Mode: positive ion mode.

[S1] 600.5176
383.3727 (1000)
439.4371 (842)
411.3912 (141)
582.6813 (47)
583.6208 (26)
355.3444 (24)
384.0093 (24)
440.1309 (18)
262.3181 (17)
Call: The ion is C35H70NO6+. Likely class: Glycerolipids. A better scan would help confirm this. (p = 0.98). Retention time: 3641 s.

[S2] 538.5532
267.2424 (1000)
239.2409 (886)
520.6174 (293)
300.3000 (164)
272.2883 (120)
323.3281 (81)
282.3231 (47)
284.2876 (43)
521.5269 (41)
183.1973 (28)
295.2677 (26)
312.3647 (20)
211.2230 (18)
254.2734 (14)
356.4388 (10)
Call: The ion is C35H72NO2+. A better scan would help confirm this. Much of the strong signal is not assigned to this ion. Retention time: 3647 s.

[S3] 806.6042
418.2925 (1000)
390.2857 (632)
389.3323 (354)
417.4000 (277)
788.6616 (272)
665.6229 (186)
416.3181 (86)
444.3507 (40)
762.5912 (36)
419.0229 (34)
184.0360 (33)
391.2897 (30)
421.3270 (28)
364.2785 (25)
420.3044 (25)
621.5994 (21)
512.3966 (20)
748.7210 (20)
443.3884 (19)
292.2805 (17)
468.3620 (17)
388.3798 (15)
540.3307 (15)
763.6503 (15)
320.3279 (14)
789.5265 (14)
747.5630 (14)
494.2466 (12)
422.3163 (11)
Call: The ion is C47H85NO7P+. Likely class: Glycerophospholipids. A better scan would help confirm this. (p = 0.95). Retention time: 3650 s.
Fragment ions: 665.6229 C46H81O2+; 418.2925 C25H40NO4+

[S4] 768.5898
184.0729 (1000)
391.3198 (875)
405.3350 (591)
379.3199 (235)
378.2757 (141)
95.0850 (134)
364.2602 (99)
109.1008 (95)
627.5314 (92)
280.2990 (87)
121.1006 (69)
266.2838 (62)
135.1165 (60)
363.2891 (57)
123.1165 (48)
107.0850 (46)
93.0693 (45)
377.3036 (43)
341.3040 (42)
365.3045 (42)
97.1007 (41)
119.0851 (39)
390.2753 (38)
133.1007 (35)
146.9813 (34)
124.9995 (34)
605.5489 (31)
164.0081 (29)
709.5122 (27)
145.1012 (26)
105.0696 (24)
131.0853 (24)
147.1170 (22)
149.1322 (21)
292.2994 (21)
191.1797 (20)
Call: Best ion formula, uncertain: C44H83NO7P+. Likely class: Glycerophospholipids. (p = 0.83). Retention time: 3655 s.
Fragment ions: 627.5314 C41H71O4+; 405.3350 C26H45O3+; 391.3198 C25H43O3+; 379.3199 C24H43O3+; 378.2757 C19H41NO4P+; 377.3036 C24H41O3+; 365.3045 C23H41O3+; 364.2602 C18H39NO4P+; 363.2891 C23H39O3+; 341.3040 C21H41O3+; 280.2990 C19H38N+; 266.2838 C18H36N+; 184.0729 C5H15NO4P+; 135.1165 C10H15+; 123.1165 C9H15+; 121.1006 C9H13+; 109.1008 C8H13+; 107.0850 C8H11+; 97.1007 C7H13+; 95.0850 C7H11+; 93.0693 C7H9+

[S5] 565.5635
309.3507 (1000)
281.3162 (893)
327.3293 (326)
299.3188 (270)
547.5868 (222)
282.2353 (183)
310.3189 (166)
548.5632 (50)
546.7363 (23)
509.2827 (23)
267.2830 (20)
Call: The ion is C36H73N2O2+. A better scan would help confirm this. Much of the strong signal is not assigned to this ion. Retention time: 3665 s.

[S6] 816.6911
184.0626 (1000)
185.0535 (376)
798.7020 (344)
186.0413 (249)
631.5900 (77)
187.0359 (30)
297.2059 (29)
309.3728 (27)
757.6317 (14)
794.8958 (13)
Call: A weak lead: SM 41:2;O2, C46H91N2O6P, [M+NH4]+. A better scan would help confirm this. (p = 0.68). Retention time: 3671 s.
Fragment ions: 631.5900 C37H80N2O3P+

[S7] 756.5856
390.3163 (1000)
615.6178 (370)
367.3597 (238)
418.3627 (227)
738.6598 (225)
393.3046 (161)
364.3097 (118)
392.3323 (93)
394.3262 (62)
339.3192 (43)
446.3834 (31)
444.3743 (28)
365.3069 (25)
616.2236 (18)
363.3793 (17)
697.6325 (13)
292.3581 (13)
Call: The ion is C43H83NO7P+. A better scan would help confirm this. Retention time: 3672 s.

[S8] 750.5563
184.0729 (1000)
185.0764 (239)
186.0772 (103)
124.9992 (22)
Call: A weak lead: PS O-34:0, C40H80NO9P, [M+H]+. A better scan would help confirm this. (p = 0.67). Retention time: 3675 s.
Fragment ions: 184.0729 C5H15NO4P+

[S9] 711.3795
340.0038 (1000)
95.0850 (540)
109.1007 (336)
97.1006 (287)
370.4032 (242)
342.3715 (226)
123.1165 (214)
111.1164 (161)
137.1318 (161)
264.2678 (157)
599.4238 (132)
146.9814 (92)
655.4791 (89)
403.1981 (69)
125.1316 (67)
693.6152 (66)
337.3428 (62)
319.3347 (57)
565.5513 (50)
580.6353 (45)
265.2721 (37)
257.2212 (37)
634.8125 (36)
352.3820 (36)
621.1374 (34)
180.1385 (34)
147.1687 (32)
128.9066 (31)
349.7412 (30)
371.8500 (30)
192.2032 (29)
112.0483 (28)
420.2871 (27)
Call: Fragments with one fitting formula: 137.1318 C10H17+, 125.1316 C9H17+, 123.1165 C9H15+, 111.1164 C8H15+, 109.1007 C8H13+, 97.1006 C7H13+, 95.0850 C7H11+. Retention time: 3691 s.

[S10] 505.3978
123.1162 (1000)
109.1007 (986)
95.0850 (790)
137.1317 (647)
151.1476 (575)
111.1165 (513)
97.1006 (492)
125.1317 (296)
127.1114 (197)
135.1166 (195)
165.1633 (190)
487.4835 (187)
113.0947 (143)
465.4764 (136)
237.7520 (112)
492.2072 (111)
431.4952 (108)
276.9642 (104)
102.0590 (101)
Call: Fragments with one fitting formula: 165.1633 C12H21+, 151.1476 C11H19+, 137.1317 C10H17+, 135.1166 C10H15+, 127.1114 C8H15O+, 125.1317 C9H17+, 123.1162 C9H15+, 111.1165 C8H15+, 109.1007 C8H13+, 97.1006 C7H13+, 95.0850 C7H11+. Retention time: 3695 s.

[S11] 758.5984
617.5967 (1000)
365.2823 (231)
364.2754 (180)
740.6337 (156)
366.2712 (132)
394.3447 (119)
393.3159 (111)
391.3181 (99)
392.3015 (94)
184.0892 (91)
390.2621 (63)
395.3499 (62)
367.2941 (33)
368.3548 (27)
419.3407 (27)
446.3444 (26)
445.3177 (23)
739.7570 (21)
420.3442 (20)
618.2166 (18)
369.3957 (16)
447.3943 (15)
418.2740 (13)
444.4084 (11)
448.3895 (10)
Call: Best ion formula, uncertain: C43H85NO7P+. A better scan would help confirm this. (p = 0.79). Retention time: 3704 s.
Fragment ions: 617.5967 C38H82O3P+; 395.3499 C25H47O3+; 393.3159 C28H41O+; 391.3181 C25H43O3+; 390.2621 C23H36NO4+

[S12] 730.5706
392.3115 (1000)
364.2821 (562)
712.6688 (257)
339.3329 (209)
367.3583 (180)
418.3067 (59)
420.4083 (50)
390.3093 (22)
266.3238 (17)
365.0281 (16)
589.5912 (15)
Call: The ion is C41H81NO7P+. A better scan would help confirm this. Retention time: 3708 s.

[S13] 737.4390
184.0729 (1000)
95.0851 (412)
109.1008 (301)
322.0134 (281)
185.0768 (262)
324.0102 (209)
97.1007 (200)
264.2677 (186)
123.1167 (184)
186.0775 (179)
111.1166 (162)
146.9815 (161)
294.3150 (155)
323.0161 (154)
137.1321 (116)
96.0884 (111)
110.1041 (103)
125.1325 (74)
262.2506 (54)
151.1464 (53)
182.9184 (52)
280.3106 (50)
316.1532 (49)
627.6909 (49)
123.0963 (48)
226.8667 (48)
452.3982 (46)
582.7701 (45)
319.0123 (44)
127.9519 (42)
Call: Fragments with one fitting formula: 137.1321 C10H17+, 125.1325 C9H17+, 123.1167 C9H15+, 111.1166 C8H15+, 109.1008 C8H13+, 97.1007 C7H13+, 95.0851 C7H11+. Retention time: 3714 s.

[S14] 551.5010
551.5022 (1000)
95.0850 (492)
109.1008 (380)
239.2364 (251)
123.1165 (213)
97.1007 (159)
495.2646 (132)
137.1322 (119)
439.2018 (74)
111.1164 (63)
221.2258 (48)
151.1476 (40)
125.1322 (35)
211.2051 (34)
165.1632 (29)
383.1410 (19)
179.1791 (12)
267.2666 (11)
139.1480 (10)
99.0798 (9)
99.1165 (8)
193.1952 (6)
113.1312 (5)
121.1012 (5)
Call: The ion is C35H67O4+. Likely class: Glycerolipids. (p = 1.00). Retention time: 3716 s.
Fragment ions: 551.5022 C35H67O4+ (precursor); 239.2364 C16H31O+; 221.2258 C16H29+; 211.2051 C14H27O+; 165.1632 C12H21+; 151.1476 C11H19+; 137.1322 C10H17+; 125.1322 C9H17+; 123.1165 C9H15+; 111.1164 C8H15+; 109.1008 C8H13+; 97.1007 C7H13+; 95.0850 C7H11+

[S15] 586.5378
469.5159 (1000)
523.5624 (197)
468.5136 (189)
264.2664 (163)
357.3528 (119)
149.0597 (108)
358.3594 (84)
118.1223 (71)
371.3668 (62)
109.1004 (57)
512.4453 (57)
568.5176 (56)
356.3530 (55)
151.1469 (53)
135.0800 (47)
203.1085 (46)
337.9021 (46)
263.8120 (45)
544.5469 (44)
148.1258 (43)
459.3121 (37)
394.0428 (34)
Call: Best ion formula, uncertain: C35H72NO5+. Retention time: 3717 s.

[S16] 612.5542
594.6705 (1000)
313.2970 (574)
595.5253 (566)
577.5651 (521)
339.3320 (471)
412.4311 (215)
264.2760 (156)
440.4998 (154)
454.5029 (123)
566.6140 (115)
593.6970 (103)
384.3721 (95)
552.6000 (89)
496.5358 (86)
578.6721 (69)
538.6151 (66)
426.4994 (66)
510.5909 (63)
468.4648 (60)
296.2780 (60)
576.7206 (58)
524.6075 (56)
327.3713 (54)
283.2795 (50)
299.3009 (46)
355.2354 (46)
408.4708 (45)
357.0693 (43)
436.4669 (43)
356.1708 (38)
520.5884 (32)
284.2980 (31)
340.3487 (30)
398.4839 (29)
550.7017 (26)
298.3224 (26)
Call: Best ion formula, uncertain: C37H74NO5+. Retention time: 3725 s.

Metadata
Source: Homo sapiens
Mass spectrometer: LTQ Orbitrap Velos
Method: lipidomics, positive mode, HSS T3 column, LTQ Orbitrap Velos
Extract: MPLEx chloroform phase (lipids)
Material: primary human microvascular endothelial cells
Time: 12 h
Treatment: icMERS-CoV infection
Dataset: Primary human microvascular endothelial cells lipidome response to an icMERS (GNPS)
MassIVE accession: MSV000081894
